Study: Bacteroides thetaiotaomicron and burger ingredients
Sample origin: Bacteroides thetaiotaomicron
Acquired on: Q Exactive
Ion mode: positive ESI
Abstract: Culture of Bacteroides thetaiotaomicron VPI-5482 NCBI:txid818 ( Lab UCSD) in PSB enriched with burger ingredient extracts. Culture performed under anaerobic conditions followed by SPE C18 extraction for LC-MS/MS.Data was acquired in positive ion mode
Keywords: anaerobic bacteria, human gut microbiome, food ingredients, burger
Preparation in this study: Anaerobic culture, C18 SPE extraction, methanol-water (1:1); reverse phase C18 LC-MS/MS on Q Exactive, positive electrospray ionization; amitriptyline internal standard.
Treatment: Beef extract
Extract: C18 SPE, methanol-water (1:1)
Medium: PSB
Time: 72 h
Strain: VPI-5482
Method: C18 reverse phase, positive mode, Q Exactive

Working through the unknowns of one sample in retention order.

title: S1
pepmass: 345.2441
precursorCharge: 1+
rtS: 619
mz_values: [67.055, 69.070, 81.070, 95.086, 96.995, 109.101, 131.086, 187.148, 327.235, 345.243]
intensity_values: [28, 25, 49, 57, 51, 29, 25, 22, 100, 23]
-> Tentative composition C22H33O3+. Confidence 0.80.
Annotated peaks: m/z 345.243 C22H33O3+ precursor; m/z 187.148 C14H19+ loss of C8H14O3; m/z 131.086 C10H11+; m/z 109.101 C8H13+; m/z 95.086 C7H11+; m/z 81.070 C6H9+; m/z 69.070 C5H9+; m/z 67.055 C5H7+

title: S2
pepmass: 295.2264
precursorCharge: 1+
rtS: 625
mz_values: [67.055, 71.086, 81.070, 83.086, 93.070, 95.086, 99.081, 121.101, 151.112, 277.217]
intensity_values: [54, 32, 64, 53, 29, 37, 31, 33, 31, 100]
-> Ion C18H31O3+, likely [M+H]+ of C18H30O3; structure open. Likely class: Fatty Acyls. Confidence 0.80.
Annotated peaks: m/z 277.217 C18H29O2+ loss of H2O; m/z 151.112 C10H15O+ loss of C8H16O2; m/z 121.101 C9H13+ loss of C9H18O3; m/z 99.081 C6H11O+ loss of C12H20O2; m/z 95.086 C7H11+; m/z 93.070 C7H9+; m/z 83.086 C6H11+; m/z 81.070 C6H9+; m/z 71.086 C5H11+; m/z 67.055 C5H7+

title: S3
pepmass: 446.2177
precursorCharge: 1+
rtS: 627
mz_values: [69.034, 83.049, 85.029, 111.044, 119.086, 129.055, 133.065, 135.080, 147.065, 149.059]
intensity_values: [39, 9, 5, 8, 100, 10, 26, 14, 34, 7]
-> Tentative composition C24H32NO7+. Another ion of the same compound would help confirm this. Confidence 0.86.
Annotated peaks: m/z 149.059 C9H9O2+; m/z 147.065 C6H11O4+; m/z 135.080 C9H11O+; m/z 133.065 C9H9O+; m/z 129.055 C6H9O3+; m/z 119.086 C9H11+; m/z 111.044 C6H7O2+; m/z 85.029 C4H5O2+; m/z 83.049 C5H7O+; m/z 69.034 C4H5O+

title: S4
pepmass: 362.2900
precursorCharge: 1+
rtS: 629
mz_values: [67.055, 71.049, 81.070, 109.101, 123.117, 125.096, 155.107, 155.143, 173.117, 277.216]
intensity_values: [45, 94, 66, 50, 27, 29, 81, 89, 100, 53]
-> Tentatively the lipid FA 19:1;O3 (C19H36O5, [M+NH4]+). Confidence 0.64.
Annotated peaks: m/z 277.216 C18H29O2+ loss of CH11NO3; m/z 173.117 C9H17O3+ loss of C10H23NO2; m/z 155.143 C10H19O+; m/z 155.107 C9H15O2+; m/z 125.096 C8H13O+; m/z 123.117 C9H15+; m/z 109.101 C8H13+; m/z 81.070 C6H9+; m/z 71.049 C4H7O+; m/z 67.055 C5H7+

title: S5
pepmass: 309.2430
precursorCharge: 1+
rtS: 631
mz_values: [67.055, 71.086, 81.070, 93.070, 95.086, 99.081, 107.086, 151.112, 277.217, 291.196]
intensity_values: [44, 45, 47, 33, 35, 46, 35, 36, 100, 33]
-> Tentatively the lipid FA 18:3;O methyl ester (C19H32O3, [M+H]+). Confidence 0.62.
Annotated peaks: m/z 277.217 C18H29O2+ loss of CH4O; m/z 151.112 C10H15O+ loss of C9H18O2; m/z 107.086 C8H11+; m/z 99.081 C6H11O+; m/z 95.086 C7H11+; m/z 93.070 C7H9+; m/z 81.070 C6H9+; m/z 71.086 C5H11+; m/z 67.055 C5H7+

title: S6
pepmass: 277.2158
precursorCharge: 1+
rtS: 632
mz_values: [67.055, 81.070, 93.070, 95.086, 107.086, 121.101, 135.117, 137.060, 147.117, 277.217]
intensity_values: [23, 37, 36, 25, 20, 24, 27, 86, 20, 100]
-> The ion is C18H29O2+. Likely class: Fatty Acyls. A better scan would help confirm this. Confidence 0.92.
Annotated peaks: m/z 277.217 C18H29O2+ precursor; m/z 147.117 C11H15+ loss of C7H14O2; m/z 137.060 C8H9O2+ loss of C10H20; m/z 135.117 C10H15+ loss of C8H14O2; m/z 121.101 C9H13+ loss of C9H16O2; m/z 107.086 C8H11+ loss of C10H18O2; m/z 95.086 C7H11+ loss of C11H18O2; m/z 93.070 C7H9+ loss of C11H20O2; m/z 81.070 C6H9+ loss of C12H20O2; m/z 67.055 C5H7+

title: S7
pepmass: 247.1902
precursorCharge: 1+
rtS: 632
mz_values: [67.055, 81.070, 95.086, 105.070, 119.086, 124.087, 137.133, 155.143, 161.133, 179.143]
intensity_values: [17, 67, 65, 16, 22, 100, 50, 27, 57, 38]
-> Ion C13H27O4+, likely [M+H]+ of C13H26O4; structure open. Confidence 0.99.
Annotated peaks: m/z 179.143 C12H19O+ loss of CH8O3; m/z 161.133 C12H17+ loss of CH10O4; m/z 155.143 C10H19O+ loss of C3H8O3; m/z 137.133 C10H17+ loss of C3H10O4; m/z 119.086 C9H11+ loss of C4H16O4; m/z 105.070 C8H9+ loss of C5H18O4; m/z 95.086 C7H11+ loss of C6H16O4; m/z 81.070 C6H9+ loss of C7H18O4; m/z 67.055 C5H7+ loss of C8H20O4

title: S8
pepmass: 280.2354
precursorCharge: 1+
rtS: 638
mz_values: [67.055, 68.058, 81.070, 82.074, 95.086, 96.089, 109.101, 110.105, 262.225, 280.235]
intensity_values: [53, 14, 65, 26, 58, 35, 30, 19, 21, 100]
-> The ion is C18H31O2+. Likely class: Fatty Acyls. What was isolated is the M+1 isotope of that ion. Confidence 0.98.

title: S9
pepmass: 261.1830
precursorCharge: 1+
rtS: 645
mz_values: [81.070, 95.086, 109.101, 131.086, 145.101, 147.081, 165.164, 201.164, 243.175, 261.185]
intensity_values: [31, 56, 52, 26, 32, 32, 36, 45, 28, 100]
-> Tentative composition C17H25O2+. Confidence 0.80.
Annotated peaks: m/z 261.185 C17H25O2+ precursor; m/z 243.175 C17H23O+ loss of H2O; m/z 201.164 C15H21+ loss of C2H4O2; m/z 165.164 C12H21+ loss of C5H4O2; m/z 147.081 C10H11O+ loss of C7H14O; m/z 145.101 C11H13+ loss of C6H12O2; m/z 131.086 C10H11+ loss of C7H14O2; m/z 109.101 C8H13+ loss of C9H12O2; m/z 95.086 C7H11+ loss of C10H14O2; m/z 81.070 C6H9+ loss of C11H16O2

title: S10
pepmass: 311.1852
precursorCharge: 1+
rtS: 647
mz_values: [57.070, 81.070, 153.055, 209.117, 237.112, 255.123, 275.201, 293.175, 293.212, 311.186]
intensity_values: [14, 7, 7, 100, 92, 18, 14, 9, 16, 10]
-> Ion C17H27O5+, likely [M+H]+ of C17H26O5; structure open. Confidence 0.87.
Annotated peaks: m/z 311.186 C17H27O5+ precursor; m/z 293.175 C17H25O4+ loss of H2O; m/z 255.123 C13H19O5+ loss of C4H8; m/z 237.112 C13H17O4+ loss of C4H10O; m/z 209.117 C12H17O3+ loss of C5H10O2; m/z 153.055 C8H9O3+ loss of C9H18O2; m/z 81.070 C6H9+; m/z 57.070 C4H9+

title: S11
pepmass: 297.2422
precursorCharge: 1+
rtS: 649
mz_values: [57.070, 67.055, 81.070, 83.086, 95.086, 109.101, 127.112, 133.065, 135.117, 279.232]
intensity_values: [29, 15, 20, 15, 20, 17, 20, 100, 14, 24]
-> The ion is C18H33O3+. A better scan would help confirm this. Confidence 0.96.
Annotated peaks: m/z 279.232 C18H31O2+ loss of H2O; m/z 135.117 C10H15+ loss of C8H18O3; m/z 133.065 C9H9O+ loss of C9H24O2; m/z 127.112 C8H15O+ loss of C10H18O2; m/z 109.101 C8H13+ loss of C10H20O3; m/z 95.086 C7H11+; m/z 83.086 C6H11+; m/z 81.070 C6H9+; m/z 67.055 C5H7+; m/z 57.070 C4H9+

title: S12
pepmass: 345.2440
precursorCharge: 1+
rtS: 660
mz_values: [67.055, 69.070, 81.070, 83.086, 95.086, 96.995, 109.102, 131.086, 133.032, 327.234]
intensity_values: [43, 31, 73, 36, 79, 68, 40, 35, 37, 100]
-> Tentative composition C22H33O3+. Confidence 0.78.
Annotated peaks: m/z 327.234 C22H31O2+ loss of H2O; m/z 131.086 C10H11+; m/z 109.102 C8H13+; m/z 95.086 C7H11+; m/z 83.086 C6H11+; m/z 81.070 C6H9+; m/z 69.070 C5H9+; m/z 67.055 C5H7+

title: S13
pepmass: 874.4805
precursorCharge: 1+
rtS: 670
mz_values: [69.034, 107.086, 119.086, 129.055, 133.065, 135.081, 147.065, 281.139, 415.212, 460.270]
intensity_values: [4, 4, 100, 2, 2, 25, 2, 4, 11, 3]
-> Fragments with one fitting formula: 135.081 C9H11O+, 119.086 C9H11+.

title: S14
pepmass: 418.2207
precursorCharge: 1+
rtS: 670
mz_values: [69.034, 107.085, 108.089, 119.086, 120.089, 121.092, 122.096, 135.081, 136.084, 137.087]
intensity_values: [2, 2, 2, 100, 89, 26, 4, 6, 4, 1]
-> Fragments with one fitting formula: 135.081 C9H11O+, 119.086 C9H11+.

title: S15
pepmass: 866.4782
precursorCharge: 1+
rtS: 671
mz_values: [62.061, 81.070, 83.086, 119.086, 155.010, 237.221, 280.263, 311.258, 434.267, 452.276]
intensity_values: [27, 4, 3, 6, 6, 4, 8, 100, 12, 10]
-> Fragments with one fitting formula: 119.086 C9H11+, 62.061 C2H8NO+.

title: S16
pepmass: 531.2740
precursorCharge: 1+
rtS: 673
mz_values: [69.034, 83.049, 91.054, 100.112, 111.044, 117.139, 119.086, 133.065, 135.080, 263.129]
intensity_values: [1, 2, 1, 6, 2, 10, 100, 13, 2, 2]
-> Fragments with one fitting formula: 119.086 C9H11+, 117.139 C6H17N2+, 100.112 C6H14N+. Formula candidates: C25H43N2O8S+ (100% of fragment height).

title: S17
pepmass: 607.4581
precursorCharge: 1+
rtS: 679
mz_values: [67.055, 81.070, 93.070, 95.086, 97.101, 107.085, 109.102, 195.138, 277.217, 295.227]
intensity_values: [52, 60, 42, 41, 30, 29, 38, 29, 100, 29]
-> Formula candidates: C36H63O7+ (100% of fragment height). If right, neutral C36H62O7, [M+H]+. Assuming C36H63O7+: assigned ions: 295.227 C18H31O3+, 277.217 C18H29O2+, 195.138 C12H19O2+, 109.102 C8H13+, 107.085 C8H11+, 97.101 C7H13+, 95.086 C7H11+, 93.070 C7H9+, 81.070 C6H9+, 67.055 C5H7+. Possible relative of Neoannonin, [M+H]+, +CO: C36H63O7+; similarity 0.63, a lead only.

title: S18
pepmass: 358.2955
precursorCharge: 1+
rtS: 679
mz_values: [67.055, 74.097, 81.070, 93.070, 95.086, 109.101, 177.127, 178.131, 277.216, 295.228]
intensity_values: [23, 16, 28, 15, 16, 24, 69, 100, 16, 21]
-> Tentative composition C20H40NO4+. Another ion of the same compound would help confirm this. Confidence 0.77.
Annotated peaks: m/z 295.228 C18H31O3+ loss of C2H9NO; m/z 277.216 C18H29O2+ loss of C2H11NO2; m/z 177.127 C12H17O+ loss of C8H23NO3; m/z 109.101 C8H13+; m/z 95.086 C7H11+; m/z 93.070 C7H9+; m/z 81.070 C6H9+; m/z 74.097 C4H12N+; m/z 67.055 C5H7+

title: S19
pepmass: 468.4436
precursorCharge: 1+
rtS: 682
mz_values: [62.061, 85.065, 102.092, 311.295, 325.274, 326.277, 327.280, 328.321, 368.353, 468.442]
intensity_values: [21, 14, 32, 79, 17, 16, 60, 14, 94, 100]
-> Tentative composition C29H58NO3+. A better scan would help confirm this. Confidence 0.74.
Structure candidates for C29H57NO3 [M+H]+, most likely first: CCCCCCCCCCCCCCCCCC(=O)OCCN1C(C)(C)CC(O)CC1(C)C: 44%; not listed: 56%
Annotated peaks: m/z 468.442 C29H58NO3+ precursor; m/z 368.353 C23H46NO2+ loss of C6H12O; m/z 328.321 C20H42NO2+ loss of C9H16O; m/z 325.274 C20H37O3+ loss of C9H21N; m/z 311.295 C20H39O2+ loss of C9H19NO; m/z 102.092 C5H12NO+; m/z 85.065 C5H9O+; m/z 62.061 C2H8NO+

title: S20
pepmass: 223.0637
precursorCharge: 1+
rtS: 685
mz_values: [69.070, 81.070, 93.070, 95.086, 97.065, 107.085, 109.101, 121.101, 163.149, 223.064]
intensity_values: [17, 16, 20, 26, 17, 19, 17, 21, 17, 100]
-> Fragments with one fitting formula: 107.085 C8H11+, 97.065 C6H9O+, 95.086 C7H11+, 93.070 C7H9+, 81.070 C6H9+, 69.070 C5H9+.

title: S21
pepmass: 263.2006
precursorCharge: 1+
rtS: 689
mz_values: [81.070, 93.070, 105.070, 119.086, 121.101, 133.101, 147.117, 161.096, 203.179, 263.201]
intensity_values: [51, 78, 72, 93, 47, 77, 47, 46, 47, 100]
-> Tentatively the lipid FA 17:3;O (C17H28O3, [M+H-H2O]+). Confidence 0.68.
Annotated peaks: m/z 263.201 C17H27O2+ precursor; m/z 203.179 C15H23+ loss of C2H4O2; m/z 161.096 C11H13O+ loss of C6H14O; m/z 147.117 C11H15+ loss of C6H12O2; m/z 133.101 C10H13+ loss of C7H14O2; m/z 121.101 C9H13+ loss of C8H14O2; m/z 119.086 C9H11+ loss of C8H16O2; m/z 105.070 C8H9+ loss of C9H18O2; m/z 93.070 C7H9+ loss of C10H18O2; m/z 81.070 C6H9+ loss of C11H18O2

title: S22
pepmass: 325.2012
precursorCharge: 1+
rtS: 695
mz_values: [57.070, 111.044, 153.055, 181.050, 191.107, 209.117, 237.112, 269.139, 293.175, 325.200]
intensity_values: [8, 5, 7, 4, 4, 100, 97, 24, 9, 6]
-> Ion C18H29O5+, likely [M+H]+ of C18H28O5; structure open. Confidence 0.84.
Annotated peaks: m/z 325.200 C18H29O5+ precursor; m/z 293.175 C17H25O4+ loss of CH4O; m/z 269.139 C14H21O5+ loss of C4H8; m/z 237.112 C13H17O4+ loss of C5H12O; m/z 209.117 C12H17O3+ loss of C6H12O2; m/z 181.050 C9H9O4+ loss of C9H20O; m/z 153.055 C8H9O3+ loss of C10H20O2; m/z 111.044 C6H7O2+; m/z 57.070 C4H9+

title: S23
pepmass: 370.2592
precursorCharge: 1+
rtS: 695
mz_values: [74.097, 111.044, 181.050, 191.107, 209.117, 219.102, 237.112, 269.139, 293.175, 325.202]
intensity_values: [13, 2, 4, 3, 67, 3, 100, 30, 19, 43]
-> Tentative composition C20H36NO5+. Confidence 0.60.
Annotated peaks: m/z 325.202 C18H29O5+ loss of C2H7N; m/z 293.175 C17H25O4+ loss of C3H11NO; m/z 269.139 C14H21O5+ loss of C6H15N; m/z 209.117 C12H17O3+ loss of C8H19NO2; m/z 181.050 C9H9O4+ loss of C11H27NO

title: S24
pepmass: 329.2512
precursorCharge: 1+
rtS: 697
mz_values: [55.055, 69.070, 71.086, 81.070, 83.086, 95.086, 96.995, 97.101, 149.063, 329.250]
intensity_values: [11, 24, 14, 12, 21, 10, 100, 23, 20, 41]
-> Fragments with one fitting formula: 97.101 C7H13+, 95.086 C7H11+, 83.086 C6H11+, 81.070 C6H9+, 71.086 C5H11+, 69.070 C5H9+, 55.055 C4H7+.

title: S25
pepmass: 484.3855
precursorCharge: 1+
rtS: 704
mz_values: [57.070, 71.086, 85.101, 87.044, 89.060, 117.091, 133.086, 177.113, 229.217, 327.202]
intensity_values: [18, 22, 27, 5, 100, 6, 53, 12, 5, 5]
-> [M+NH4]+ of C24H50O8; a weak lead is CCCCCCCCCCOCCOCCOCCOCCOCCOCCOCCO or something close to it. Likely class: Organooxygen compounds. Confidence 0.67.
Structure candidates for C24H50O8 [M+NH4]+, most likely first: CCCCCCCCCCOCCOCCOCCOCCOCCOCCOCCO: 67%; not listed: 33%
Annotated peaks: m/z 327.202 C14H31O8+ loss of C10H23N; m/z 229.217 C14H29O2+; m/z 177.113 C8H17O4+; m/z 133.086 C6H13O3+; m/z 117.091 C6H13O2+; m/z 89.060 C4H9O2+; m/z 87.044 C4H7O2+; m/z 85.101 C6H13+; m/z 71.086 C5H11+; m/z 57.070 C4H9+

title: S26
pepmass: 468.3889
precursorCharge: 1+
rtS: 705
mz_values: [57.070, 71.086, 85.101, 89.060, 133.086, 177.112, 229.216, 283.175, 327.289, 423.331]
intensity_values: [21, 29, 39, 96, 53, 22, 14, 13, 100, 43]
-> Tentative composition C24H54NO7+. Confidence 0.76.
Annotated peaks: m/z 423.331 C22H47O7+ loss of C2H7N; m/z 283.175 C12H27O7+ loss of C12H27N; m/z 229.216 C14H29O2+; m/z 85.101 C6H13+; m/z 71.086 C5H11+; m/z 57.070 C4H9+

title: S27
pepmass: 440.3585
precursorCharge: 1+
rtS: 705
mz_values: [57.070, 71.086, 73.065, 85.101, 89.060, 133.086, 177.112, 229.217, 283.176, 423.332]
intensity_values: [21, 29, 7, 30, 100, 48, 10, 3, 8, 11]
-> [M+NH4]+ of C22H46O7; a weak lead is CCCCCCCCCCOCCOCCOCCOCCOCCOCCO or something close to it. Likely class: Organooxygen compounds. Confidence 0.64.
Structure candidates for C22H46O7 [M+NH4]+, most likely first: CCCCCCCCCCOCCOCCOCCOCCOCCOCCO: 64%; CC(C)CCCCCCCOCCOCCOCCOCCOCCOCCO: 6%; not listed: 30%
Annotated peaks: m/z 423.332 C22H47O7+ loss of NH3; m/z 283.176 C12H27O7+ loss of C10H23N; m/z 177.112 C8H17O4+; m/z 133.086 C6H13O3+; m/z 89.060 C4H9O2+; m/z 85.101 C6H13+; m/z 73.065 C4H9O+; m/z 71.086 C5H11+; m/z 57.070 C4H9+

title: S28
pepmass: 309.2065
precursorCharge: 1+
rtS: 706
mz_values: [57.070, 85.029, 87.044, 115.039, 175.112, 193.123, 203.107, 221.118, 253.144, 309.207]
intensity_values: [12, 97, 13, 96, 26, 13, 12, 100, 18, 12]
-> Ion C18H29O4+, likely [M+H]+ of C18H28O4; structure open. Confidence 0.84.
Annotated peaks: m/z 309.207 C18H29O4+ precursor; m/z 253.144 C14H21O4+ loss of C4H8; m/z 221.118 C13H17O3+ loss of C5H12O; m/z 193.123 C12H17O2+ loss of C6H12O2; m/z 175.112 C12H15O+ loss of C6H14O3; m/z 115.039 C5H7O3+ loss of C13H22O; m/z 87.044 C4H7O2+; m/z 85.029 C4H5O2+; m/z 57.070 C4H9+

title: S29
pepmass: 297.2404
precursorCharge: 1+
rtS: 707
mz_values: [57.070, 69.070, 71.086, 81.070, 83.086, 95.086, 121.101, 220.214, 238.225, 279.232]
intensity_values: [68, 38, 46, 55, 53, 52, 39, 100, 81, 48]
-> Tentative composition C18H33O3+. Confidence 0.80.
Annotated peaks: m/z 279.232 C18H31O2+ loss of H2O; m/z 121.101 C9H13+ loss of C9H20O3; m/z 95.086 C7H11+; m/z 83.086 C6H11+; m/z 81.070 C6H9+; m/z 71.086 C5H11+; m/z 69.070 C5H9+; m/z 57.070 C4H9+

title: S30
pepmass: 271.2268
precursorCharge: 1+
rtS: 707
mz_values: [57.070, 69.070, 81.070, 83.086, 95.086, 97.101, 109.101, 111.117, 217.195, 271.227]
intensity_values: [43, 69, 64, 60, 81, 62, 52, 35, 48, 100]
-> The ion is C16H31O3+. Likely class: Fatty Acyls. Confidence 1.00.
Annotated peaks: m/z 271.227 C16H31O3+ precursor; m/z 217.195 C16H25+ loss of 3 H2O; m/z 111.117 C8H15+ loss of C8H16O3; m/z 109.101 C8H13+ loss of C8H18O3; m/z 97.101 C7H13+ loss of C9H18O3; m/z 95.086 C7H11+ loss of C9H20O3; m/z 83.086 C6H11+ loss of C10H20O3; m/z 81.070 C6H9+ loss of C10H22O3; m/z 69.070 C5H9+; m/z 57.070 C4H9+
